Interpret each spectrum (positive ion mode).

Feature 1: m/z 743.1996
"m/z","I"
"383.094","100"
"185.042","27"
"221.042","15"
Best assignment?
Best ion formula, uncertain: C30H40NaO20+. Estimated probability 0.90. RT 200 s.
Fragment ions: 185.042 C6H10NaO5+; 221.042 C9H10NaO5+; 383.094 C15H20NaO10+

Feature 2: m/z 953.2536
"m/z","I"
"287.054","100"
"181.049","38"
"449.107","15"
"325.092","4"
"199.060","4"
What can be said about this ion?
Best ion formula, uncertain: C42H49O25+. Estimated probability 0.85. RT 215 s.
Fragment ions: 181.049 C9H9O4+; 287.054 C15H11O6+; 449.107 C21H21O11+

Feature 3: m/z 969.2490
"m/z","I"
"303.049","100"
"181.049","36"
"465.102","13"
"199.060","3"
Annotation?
Best ion formula, uncertain: C42H49O26+. Estimated probability 0.79. RT 207 s.
Fragment ions: 181.049 C9H9O4+; 303.049 C15H11O7+; 465.102 C21H21O12+

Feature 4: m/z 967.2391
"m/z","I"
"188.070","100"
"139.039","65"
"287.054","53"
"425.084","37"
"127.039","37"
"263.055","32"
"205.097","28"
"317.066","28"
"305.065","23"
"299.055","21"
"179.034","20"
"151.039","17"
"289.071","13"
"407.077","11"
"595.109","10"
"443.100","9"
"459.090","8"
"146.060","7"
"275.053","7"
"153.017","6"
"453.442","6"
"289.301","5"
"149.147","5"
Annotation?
Fragments with one fitting formula: 139.039 C7H7O3+, 127.039 C6H7O3+. RT 199 s.

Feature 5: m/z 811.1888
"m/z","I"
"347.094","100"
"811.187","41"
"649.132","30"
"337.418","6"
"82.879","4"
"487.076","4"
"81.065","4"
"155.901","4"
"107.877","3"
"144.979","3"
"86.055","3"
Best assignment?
Likely formula C33H40O22 ([M+Na]+, ion C33H40NaO22+). Estimated probability 0.72. RT 181 s.
Fragment ions: 347.094 C12H20NaO10+; 487.076 C12H23O20+; 811.187 C33H40NaO22+ (precursor)
Ranked candidates for C33H40O22 [M+Na]+: 0.22 O=c1c(OC2OC(CO)C(O)C(O)C2OC2OC(CO)C(O)C(O)C2O)c(-c2ccc(O)c(O)c2)oc2cc(OC3OC(CO)C(O)C(O)C3O)cc(O)c12; 0.18 O=c1c(OC2OC(CO)C(OC3OC(CO)C(O)C(O)C3O)C(O)C2O)c(-c2ccc(O)c(O)c2)oc2cc(OC3OC(CO)C(O)C(O)C3O)cc(O)c12; 0.06 O=c1c(OC2OC(COC3OC(CO)C(O)C(O)C3O)C(O)C(O)C2O)c(-c2ccc(O)c(O)c2)oc2cc(OC3OC(CO)C(O)C(O)C3O)cc(O)c12; 0.04 O=c1c(OC2OC(CO)C(OC3OC(CO)C(O)C(O)C3O)C(O)C2O)c(-c2ccc(OC3OC(CO)C(O)C(O)C3O)c(O)c2)oc2cc(O)cc(O)c12; 0.50 none of these

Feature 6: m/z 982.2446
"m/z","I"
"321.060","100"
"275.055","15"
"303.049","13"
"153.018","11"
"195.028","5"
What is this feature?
Best ion formula, uncertain: C42H48NO26+. Estimated probability 0.61. RT 222 s.
Fragment ions: 153.018 C7H5O4+; 195.028 C9H7O5+; 275.055 C14H11O6+; 303.049 C15H11O7+; 321.060 C15H13O8+

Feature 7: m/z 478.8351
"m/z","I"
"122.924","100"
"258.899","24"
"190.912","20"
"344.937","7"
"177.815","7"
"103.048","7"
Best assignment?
Reads as inorganic or metal-containing ion. Estimated probability 0.80. RT 107 s.

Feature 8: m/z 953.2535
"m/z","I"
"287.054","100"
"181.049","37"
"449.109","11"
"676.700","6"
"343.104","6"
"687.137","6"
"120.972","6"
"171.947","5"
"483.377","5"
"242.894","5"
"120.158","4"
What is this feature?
Likely formula C42H48O25 ([M+H]+, ion C42H49O25+). Estimated probability 0.84. RT 217 s.
Fragment ions: 181.049 C9H9O4+; 287.054 C15H11O6+; 449.109 C21H21O11+

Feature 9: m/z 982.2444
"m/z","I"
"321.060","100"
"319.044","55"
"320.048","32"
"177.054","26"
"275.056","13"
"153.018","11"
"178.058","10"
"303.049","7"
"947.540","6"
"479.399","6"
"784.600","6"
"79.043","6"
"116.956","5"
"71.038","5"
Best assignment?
Likely formula C42H44O26 ([M+NH4]+, ion C42H48NO26+). Estimated probability 0.73. RT 225 s.
Fragment ions: 153.018 C7H5O4+; 177.054 C10H9O3+; 321.060 C15H13O8+

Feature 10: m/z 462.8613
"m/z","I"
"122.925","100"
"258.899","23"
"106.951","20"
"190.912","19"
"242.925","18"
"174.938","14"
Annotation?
Reads as inorganic or metal-containing ion. Estimated probability 0.80. RT 105 s.

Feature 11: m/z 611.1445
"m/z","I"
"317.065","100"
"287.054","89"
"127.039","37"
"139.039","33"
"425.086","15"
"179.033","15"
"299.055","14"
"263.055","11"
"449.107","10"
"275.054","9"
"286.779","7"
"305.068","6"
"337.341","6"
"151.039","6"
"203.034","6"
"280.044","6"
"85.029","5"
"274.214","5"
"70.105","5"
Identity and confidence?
Fragments with one fitting formula: 151.039 C8H7O3+, 139.039 C7H7O3+, 127.039 C6H7O3+. RT 119 s.

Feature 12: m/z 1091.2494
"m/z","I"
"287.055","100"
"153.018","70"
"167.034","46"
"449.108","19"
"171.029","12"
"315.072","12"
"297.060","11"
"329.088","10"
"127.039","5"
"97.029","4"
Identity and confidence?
Fragments with one fitting formula: 171.029 C7H7O5+, 167.034 C8H7O4+. RT 224 s.

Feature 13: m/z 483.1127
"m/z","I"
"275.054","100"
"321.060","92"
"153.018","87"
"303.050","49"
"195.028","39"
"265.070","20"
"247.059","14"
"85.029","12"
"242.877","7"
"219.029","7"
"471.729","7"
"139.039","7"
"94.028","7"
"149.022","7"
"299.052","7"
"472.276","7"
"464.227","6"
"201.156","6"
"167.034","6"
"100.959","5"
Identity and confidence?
Tentatively O=C1c2c(O)cc(OC3OC(CO)C(O)C(O)C3O)cc2OC(c2cc(O)c(O)c(O)c2)C1O or a related isomer (C21H22O13, [M+H]+). Likely class: Flavonoids. Estimated probability 0.52. RT 225 s.
Fragment ions: 85.029 C4H5O2+; 139.039 C7H7O3+; 149.022 C8H5O3+; 153.018 C7H5O4+; 167.034 C8H7O4+; 195.028 C9H7O5+; 219.029 C11H7O5+; 247.059 C13H11O5+; 265.070 C13H13O6+; 275.054 C14H11O6+; 303.050 C15H11O7+ (loss of C6H12O6); 321.060 C15H13O8+ (loss of C6H10O5)

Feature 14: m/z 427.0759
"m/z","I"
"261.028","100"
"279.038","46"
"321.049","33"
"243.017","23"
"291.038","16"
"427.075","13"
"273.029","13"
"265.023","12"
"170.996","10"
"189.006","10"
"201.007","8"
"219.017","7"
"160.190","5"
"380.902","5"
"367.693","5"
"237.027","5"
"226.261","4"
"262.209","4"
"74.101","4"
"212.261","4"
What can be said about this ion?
Precursor loses C6H10O5 to 265.023. Candidate ion formulas, none certain: C12H19N4O11S+ 0.12. RT 112 s.

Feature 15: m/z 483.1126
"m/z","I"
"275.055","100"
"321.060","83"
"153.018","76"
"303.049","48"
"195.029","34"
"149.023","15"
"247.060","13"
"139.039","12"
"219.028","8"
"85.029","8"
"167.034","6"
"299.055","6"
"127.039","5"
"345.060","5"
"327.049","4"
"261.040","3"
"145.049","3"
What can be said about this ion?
Tentatively O=C1c2c(O)cc(OC3OC(CO)C(O)C(O)C3O)cc2OC(c2cc(O)c(O)c(O)c2)C1O or a related isomer (C21H22O13, [M+H]+). Estimated probability 0.52. RT 222 s.
Fragment ions: 85.029 C4H5O2+; 127.039 C6H7O3+; 139.039 C7H7O3+; 149.023 C8H5O3+; 153.018 C7H5O4+; 167.034 C8H7O4+; 195.029 C9H7O5+; 219.028 C11H7O5+; 247.060 C13H11O5+; 275.055 C14H11O6+; 299.055 C16H11O6+ (loss of C5H12O7); 303.049 C15H11O7+ (loss of C6H12O6); 321.060 C15H13O8+ (loss of C6H10O5); 345.060 C17H13O8+ (loss of C4H10O5)

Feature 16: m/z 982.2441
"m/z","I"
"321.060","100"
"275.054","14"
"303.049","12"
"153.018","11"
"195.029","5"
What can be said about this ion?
Best ion formula, uncertain: C42H48NO26+. Estimated probability 0.61. RT 223 s.
Fragment ions: 153.018 C7H5O4+; 195.029 C9H7O5+; 275.054 C14H11O6+; 303.049 C15H11O7+; 321.060 C15H13O8+

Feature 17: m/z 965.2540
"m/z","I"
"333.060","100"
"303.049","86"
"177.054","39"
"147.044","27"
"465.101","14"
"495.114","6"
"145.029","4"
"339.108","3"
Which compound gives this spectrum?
Best ion formula, uncertain: C43H49O25+. This ion alone may not settle the call. Estimated probability 0.82. RT 232 s.
Fragment ions: 147.044 C9H7O2+; 177.054 C10H9O3+; 303.049 C15H11O7+; 333.060 C16H13O8+; 495.114 C22H23O13+

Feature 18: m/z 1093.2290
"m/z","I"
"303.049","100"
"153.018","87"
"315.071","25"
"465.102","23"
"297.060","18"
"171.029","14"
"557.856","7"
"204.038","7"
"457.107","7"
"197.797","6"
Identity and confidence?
Fragments with one fitting formula: 171.029 C7H7O5+, 153.018 C7H5O4+. RT 195 s.

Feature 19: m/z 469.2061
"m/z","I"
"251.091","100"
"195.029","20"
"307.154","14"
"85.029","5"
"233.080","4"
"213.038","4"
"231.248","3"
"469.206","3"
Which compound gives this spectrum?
Best ion formula, uncertain: C23H33O10+. May be an in-source fragment. Estimated probability 0.88. RT 234 s.
Fragment ions: 85.029 C4H5O2+; 195.029 C9H7O5+; 251.091 C13H15O5+; 307.154 C17H23O5+ (loss of C6H10O5); 469.206 C23H33O10+ (precursor)

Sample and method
Organism or sample type: Adromischus cristatus
Acquired on: Orbitrap Fusion
Study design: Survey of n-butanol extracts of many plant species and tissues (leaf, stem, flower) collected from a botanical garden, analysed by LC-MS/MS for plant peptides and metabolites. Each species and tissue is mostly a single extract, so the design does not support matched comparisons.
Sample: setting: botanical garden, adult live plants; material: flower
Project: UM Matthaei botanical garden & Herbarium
